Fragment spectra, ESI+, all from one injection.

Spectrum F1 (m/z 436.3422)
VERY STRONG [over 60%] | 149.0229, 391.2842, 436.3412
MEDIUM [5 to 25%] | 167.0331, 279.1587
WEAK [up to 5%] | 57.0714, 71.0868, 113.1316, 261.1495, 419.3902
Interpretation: C26H46NO4+; most likely C26H42O4 as [M+NH4]+. No structure assigned. Class: Benzene and substituted derivatives. This scan alone may not settle the call. Confidence 0.87. Observed at 3.6 min.
Assigned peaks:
m/z 149.0229 C8H5O3+
m/z 167.0331 C8H7O4+
m/z 279.1587 C16H23O4+
m/z 391.2842 C24H39O4+ loss of C2H7N
m/z 436.3412 precursor

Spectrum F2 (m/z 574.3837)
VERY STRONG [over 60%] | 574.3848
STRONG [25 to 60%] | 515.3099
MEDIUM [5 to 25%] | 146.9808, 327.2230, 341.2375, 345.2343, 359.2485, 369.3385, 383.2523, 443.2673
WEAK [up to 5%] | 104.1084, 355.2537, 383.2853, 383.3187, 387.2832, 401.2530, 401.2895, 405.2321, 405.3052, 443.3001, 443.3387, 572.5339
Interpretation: C28H58NNaO7P+; most likely C28H58NO7P as [M+Na]+. No structure assigned. Observed at 3.2 min.

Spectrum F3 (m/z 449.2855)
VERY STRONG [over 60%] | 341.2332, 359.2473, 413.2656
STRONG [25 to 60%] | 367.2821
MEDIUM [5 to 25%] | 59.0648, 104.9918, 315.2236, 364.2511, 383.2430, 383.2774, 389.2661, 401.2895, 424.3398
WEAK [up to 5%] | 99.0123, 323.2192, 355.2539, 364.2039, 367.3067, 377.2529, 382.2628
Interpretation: Losses from the precursor: 2 H2O to 413.2656, C2H4O2 to 389.2661. No formula scored well. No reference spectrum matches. Observed at 3.2 min.

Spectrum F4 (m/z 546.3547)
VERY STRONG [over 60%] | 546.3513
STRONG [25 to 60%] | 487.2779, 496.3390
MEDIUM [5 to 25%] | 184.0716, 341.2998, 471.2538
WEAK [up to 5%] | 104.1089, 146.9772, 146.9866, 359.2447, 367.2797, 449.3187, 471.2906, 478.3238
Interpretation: Tentatively the lipid LPC 18:0 (C26H54NO7P, [M+Na]+). Confidence 0.67. Observed at 3.2 min.
Assigned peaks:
m/z 367.2797 C20H40NaO4+
m/z 478.3238 C22H50NNaO6P+ loss of C4H4O
m/z 487.2779 C23H45NaO7P+ loss of C3H9N
m/z 496.3390 C24H51NO7P+ loss of C2H3Na
m/z 546.3513 precursor

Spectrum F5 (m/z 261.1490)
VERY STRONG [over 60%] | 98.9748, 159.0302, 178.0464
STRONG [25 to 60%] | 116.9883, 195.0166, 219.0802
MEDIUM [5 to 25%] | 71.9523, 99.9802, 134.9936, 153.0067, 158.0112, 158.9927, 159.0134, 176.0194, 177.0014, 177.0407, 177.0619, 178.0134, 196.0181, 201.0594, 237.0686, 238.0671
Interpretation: Ion formula C16H21O3+; adduct and structure open. This ion alone may not settle the call. Much of the strong signal is not assigned to this ion. Observed at 3.6 min.

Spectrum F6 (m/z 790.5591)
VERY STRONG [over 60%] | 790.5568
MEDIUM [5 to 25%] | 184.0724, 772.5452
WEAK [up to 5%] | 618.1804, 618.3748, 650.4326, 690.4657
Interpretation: Tentative composition C42H81NO10P+. Class: Glycerophospholipids. Confidence 0.90. Observed at 3.6 min.
Assigned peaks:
m/z 184.0724 C5H15NO4P+
m/z 690.4657 C36H69NO9P+
m/z 772.5452 C42H79NO9P+ loss of H2O
m/z 790.5568 precursor

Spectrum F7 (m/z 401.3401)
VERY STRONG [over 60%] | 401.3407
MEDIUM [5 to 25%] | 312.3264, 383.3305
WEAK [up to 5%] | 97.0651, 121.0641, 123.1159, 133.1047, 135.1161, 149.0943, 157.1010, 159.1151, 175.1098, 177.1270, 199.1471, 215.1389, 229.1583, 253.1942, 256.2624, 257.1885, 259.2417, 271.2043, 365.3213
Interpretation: C27H45O2+; most likely C27H44O2 as [M+H]+. No structure assigned. Class: Steroids and steroid derivatives. Confidence 0.77. Observed at 3.8 min.
Assigned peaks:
m/z 97.0651 C6H9O+
m/z 121.0641 C8H9O+
m/z 123.1159 C9H15+
m/z 135.1161 C10H15+
m/z 157.1010 C12H13+
m/z 177.1270 C12H17O+
m/z 199.1471 C15H19+
m/z 229.1583 C16H21O+
m/z 257.1885 C18H25O+
m/z 259.2417 C19H31+
m/z 271.2043 C19H27O+
m/z 365.3213 C27H41+ loss of 2 H2O
m/z 383.3305 C27H43O+ loss of H2O
m/z 401.3407 precursor
Possible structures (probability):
7alpha-Hydroxy-4-cholesten-3-one, CC(C)CCCC(C)C1CCC2C3C(O)C=C4CC(=O)CCC4(C)C3CCC12C as [M+H]+: 0.08
alfacalcidol, C=C1C(=CC=C2CCCC3(C)C2CCC3C(C)CCCC(C)C)CC(O)CC1O as [M+H]+: 0.06
7alpha,25-dihydroxycholesterol, CC(CCCC(C)(C)O)C1CCC2C3C(O)C=C4CC(O)CCC4(C)C3CCC12C as [M+H-H2O]+: 0.04
something else: 0.82

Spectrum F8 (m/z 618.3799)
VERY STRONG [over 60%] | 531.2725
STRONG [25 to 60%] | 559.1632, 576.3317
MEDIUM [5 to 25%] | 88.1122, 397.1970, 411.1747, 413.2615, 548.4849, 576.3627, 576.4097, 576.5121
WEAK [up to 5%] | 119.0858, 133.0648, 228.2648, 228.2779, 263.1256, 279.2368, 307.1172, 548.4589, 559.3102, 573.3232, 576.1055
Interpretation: Losses from the precursor: C3H6 to 576.3317. Low-mass fragments fit 88.1122 C5H14N+. No formula scored well. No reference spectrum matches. Observed at 3.6 min.

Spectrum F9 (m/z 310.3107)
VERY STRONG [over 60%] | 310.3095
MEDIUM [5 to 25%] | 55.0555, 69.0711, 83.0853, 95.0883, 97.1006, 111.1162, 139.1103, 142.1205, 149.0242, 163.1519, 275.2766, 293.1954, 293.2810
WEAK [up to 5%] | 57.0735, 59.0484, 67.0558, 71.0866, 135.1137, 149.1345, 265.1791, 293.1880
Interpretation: Ion formula C20H40NO+; adduct and structure open. Observed at 3.6 min.

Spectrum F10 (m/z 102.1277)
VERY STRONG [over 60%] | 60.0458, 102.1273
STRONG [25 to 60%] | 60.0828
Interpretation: Tentative composition C6H16N+. Much of the strong signal is not assigned to this ion. Observed at 3.5 min.

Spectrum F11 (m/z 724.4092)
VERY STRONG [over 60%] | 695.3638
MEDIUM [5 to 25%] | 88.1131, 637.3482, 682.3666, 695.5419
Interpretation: Low-mass fragments fit 88.1131 C5H14N+. Ranked ion formulas (unconfirmed): C41H58NO10+ (71% of fragment height). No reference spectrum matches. Observed at 3.5 min.

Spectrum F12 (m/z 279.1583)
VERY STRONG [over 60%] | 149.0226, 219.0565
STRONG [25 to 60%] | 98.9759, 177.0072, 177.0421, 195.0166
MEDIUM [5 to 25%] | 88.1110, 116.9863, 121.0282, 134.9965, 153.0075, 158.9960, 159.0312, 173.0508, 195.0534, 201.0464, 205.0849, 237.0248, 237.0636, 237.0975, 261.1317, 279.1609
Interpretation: C16H23O4+; most likely C16H22O4 as [M+H]+. No structure assigned. Much of the strong signal is not assigned to this ion. Observed at 3.6 min.

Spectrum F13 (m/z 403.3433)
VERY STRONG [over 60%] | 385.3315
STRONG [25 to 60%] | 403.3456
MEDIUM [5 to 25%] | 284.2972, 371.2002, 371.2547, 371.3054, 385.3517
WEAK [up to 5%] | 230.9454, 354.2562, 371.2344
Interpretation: Losses from the precursor: H2O to 385.3315. Ranked ion formulas (unconfirmed): C24H43N4O+ (45% of fragment height); C23H47O5+ (29% of fragment height). The first would be C24H42N4O as [M+H]+. Under C24H43N4O+: fragment formulas: 385.3315 C24H41N4+, 284.2972 C18H38NO+. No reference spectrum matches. Observed at 3.5 min.

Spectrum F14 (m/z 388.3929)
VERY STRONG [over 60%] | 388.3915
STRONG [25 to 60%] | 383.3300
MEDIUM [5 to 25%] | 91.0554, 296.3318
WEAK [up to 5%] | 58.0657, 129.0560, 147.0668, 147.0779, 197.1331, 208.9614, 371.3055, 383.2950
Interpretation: Ion formula C27H50N+; adduct and structure open. Observed at 3.4 min.

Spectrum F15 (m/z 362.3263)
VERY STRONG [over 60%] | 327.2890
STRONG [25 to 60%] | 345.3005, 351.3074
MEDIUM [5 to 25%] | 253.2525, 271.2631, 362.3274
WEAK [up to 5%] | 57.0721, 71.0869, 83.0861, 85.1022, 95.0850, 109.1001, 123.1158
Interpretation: Probably MG 17:0, C20H40O4, as [M+NH4]+. Confidence 0.82. Observed at 3.2 min.
Assigned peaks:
m/z 95.0850 C7H11+
m/z 253.2525 C17H33O+
m/z 271.2631 C17H35O2+ loss of C3H9NO2
m/z 327.2890 C20H39O3+ loss of H2O + NH3
m/z 345.3005 C20H41O4+ loss of NH3
m/z 362.3274 precursor

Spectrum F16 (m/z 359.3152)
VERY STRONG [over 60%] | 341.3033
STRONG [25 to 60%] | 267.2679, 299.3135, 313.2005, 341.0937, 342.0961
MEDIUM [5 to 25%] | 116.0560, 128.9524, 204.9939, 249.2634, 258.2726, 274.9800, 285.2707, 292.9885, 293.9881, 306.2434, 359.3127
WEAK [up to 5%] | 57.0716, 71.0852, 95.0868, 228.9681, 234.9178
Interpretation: Ion formula C21H43O4+; adduct and structure open. This scan alone may not settle the call. Observed at 3.7 min.

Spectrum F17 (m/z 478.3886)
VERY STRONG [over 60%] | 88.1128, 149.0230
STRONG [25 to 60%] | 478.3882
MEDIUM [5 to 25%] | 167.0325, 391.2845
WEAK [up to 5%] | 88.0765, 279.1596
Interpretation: Tentative composition C29H52NO4+. Confidence 0.83. Observed at 3.8 min.
Assigned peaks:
m/z 88.1128 C5H14N+
m/z 149.0230 C8H5O3+
m/z 279.1596 C16H23O4+
m/z 391.2845 C24H39O4+ loss of C5H13N
m/z 478.3882 precursor

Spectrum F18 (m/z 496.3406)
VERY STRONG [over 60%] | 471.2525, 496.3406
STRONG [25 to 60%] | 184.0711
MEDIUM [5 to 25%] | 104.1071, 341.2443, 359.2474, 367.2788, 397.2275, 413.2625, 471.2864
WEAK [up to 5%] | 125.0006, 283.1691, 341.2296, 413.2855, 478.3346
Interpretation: Ion formula C24H51NO7P+; adduct and structure open. This scan alone may not settle the call. Observed at 3.2 min.

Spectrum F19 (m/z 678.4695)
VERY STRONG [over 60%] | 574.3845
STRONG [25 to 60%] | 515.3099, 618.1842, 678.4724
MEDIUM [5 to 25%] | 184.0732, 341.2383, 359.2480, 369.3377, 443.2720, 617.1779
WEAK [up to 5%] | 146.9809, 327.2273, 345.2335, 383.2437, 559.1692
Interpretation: Probably PS O-29:1, C35H68NO9P, as [M+H]+. This scan alone may not settle the call. Confidence 0.73. Observed at 3.2 min.
Assigned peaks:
m/z 184.0732 C5H15NO4P+
m/z 369.3377 C23H45O3+
m/z 574.3845 C30H57NO7P+
m/z 678.4724 precursor

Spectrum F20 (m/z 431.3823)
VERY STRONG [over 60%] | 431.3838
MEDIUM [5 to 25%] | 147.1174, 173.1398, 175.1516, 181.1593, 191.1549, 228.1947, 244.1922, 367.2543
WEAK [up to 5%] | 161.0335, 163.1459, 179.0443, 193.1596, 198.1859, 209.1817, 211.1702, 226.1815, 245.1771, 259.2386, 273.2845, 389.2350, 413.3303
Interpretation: Low-mass fragments fit 147.1174 C11H15+. Ranked ion formulas (unconfirmed): C24H51N2O4+ (69% of fragment height). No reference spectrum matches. Observed at 3.4 min.

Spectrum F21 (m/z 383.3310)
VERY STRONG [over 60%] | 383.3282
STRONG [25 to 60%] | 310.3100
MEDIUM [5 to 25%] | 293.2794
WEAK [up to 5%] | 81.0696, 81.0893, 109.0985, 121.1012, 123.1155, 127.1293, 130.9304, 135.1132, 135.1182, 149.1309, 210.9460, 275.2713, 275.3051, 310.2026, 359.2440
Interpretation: Tentative composition C27H43O+. This spectrum alone may not be enough to confirm it. Observed at 3.6 min.

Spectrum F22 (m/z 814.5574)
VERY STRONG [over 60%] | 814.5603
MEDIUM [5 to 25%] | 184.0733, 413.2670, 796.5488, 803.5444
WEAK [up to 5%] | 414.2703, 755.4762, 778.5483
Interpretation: Probably PC 36:4;O2, C44H80NO10P, as [M+H]+. Confidence 0.71. Observed at 3.8 min.
Assigned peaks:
m/z 184.0733 C5H15NO4P+
m/z 796.5488 C44H79NO9P+ loss of H2O
m/z 814.5603 precursor

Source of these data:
This injection: run type: pooled QC
Title: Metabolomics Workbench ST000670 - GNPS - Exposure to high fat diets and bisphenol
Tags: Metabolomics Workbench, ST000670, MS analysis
